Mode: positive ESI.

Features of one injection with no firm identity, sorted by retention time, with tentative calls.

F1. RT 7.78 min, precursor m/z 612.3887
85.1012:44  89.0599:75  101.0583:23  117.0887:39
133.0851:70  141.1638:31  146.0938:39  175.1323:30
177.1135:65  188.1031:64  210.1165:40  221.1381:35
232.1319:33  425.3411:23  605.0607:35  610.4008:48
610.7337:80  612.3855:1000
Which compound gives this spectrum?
Fragments with one fitting formula: 141.1638 C10H21+, 89.0599 C4H9O2+, 85.1012 C6H13+. No confident formula. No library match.

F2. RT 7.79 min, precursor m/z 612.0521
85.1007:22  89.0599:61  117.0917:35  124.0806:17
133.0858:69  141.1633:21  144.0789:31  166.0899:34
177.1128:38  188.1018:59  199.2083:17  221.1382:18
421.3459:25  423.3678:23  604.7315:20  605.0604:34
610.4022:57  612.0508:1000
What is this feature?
Fragments with one fitting formula: 141.1633 C10H21+, 133.0858 C6H13O3+, 89.0599 C4H9O2+, 85.1007 C6H13+. No confident formula. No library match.

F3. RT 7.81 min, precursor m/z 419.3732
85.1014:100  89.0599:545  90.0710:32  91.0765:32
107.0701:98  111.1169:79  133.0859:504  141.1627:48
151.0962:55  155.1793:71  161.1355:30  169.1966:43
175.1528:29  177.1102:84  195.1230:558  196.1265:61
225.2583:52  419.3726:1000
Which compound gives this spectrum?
[M+H]+ of C24H50O5; probably 2-[2-[2-(2-hexadecoxyethoxy)ethoxy]ethoxy]ethanol, CCCCCCCCCCCCCCCCOCCOCCOCCOCCO or a near isomer. Likely class: Organooxygen compounds. (p = 0.72).
Peaks: 419.3726 C24H51O5+ precursor; 225.2583 C16H33+; 195.1230 C8H19O5+; 155.1793 C11H23+; 151.0962 C6H15O4+; 141.1627 C10H21+; 111.1169 C8H15+; 107.0701 C4H11O3+; 85.1014 C6H13+
Candidates for C24H50O5 [M+H]+, with the chance of each: 2-[2-[2-(2-hexadecoxyethoxy)ethoxy]ethoxy]ethanol, CCCCCCCCCCCCCCCCOCCOCCOCCOCCO: 72%; something else: 28%
